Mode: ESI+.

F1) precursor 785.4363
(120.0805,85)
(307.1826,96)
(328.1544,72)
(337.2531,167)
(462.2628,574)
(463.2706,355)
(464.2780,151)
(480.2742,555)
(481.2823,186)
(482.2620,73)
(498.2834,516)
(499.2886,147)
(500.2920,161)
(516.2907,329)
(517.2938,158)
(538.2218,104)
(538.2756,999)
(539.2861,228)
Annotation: Small ions: 120.0805 C8H10N+. Eluted at 4.8 min.

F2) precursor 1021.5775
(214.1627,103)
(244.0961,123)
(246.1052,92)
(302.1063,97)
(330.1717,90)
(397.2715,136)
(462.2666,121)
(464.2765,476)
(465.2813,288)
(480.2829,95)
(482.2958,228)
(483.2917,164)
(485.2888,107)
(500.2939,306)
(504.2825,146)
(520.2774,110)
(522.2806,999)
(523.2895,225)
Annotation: Composition C52H90N2NaO12S2+; not identified further. This scan alone may not settle the call. Confidence 0.92. Eluted at 5.3 min.

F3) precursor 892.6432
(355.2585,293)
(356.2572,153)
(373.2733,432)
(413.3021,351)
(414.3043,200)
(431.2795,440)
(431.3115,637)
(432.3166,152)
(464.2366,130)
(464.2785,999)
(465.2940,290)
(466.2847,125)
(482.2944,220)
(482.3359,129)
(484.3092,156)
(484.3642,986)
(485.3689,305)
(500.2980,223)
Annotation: Not annotated. Eluted at 5.5 min.

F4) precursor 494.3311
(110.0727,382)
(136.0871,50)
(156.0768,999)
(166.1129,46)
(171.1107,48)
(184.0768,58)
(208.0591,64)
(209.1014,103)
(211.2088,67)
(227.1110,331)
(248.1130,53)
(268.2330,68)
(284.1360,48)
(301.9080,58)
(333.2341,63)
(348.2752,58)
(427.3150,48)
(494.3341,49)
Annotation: Tentatively CCCCCCCCCCCCCC(=O)NCC(=O)NC(C)C(=O)NC(Cc1cnc[nH]1)C(=O)O or a related isomer (C25H43N5O5, [M+H]+). Confidence 0.61. Eluted at 5.8 min.
Structure candidates for C25H43N5O5 [M+H]+, most likely first: CCCCCCCCCCCCCC(=O)NCC(=O)NC(C)C(=O)NC(Cc1cnc[nH]1)C(=O)O: 61% | none of these: 39%

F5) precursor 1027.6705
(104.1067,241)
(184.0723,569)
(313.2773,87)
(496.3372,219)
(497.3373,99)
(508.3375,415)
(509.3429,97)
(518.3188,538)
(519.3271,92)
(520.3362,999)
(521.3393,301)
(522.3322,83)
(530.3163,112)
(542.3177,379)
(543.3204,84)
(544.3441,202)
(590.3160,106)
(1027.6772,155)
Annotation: Small ions: 104.1067 C5H14NO+. Commonly read as 104.1067 (choline), though other structures fit. Eluted at 6.4 min.

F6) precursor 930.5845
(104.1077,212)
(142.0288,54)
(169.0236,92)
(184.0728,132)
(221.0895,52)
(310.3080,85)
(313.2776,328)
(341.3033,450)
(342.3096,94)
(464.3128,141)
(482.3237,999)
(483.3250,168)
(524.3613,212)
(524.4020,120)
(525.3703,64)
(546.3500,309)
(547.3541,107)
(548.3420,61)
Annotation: Small ions: 169.0236 C6H5N2O4+, 104.1077 C5H14NO+. Commonly read as 104.1077 (choline), though other structures fit. Eluted at 7.3 min.

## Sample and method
Sample origin: Mus musculus
Acquired on: maXis 4G
Material: jejunum
Treatment: glycocholic acid gavage
Extract: methanol-water (7:3)
Dataset: Bile acids gavage experiment
MassIVE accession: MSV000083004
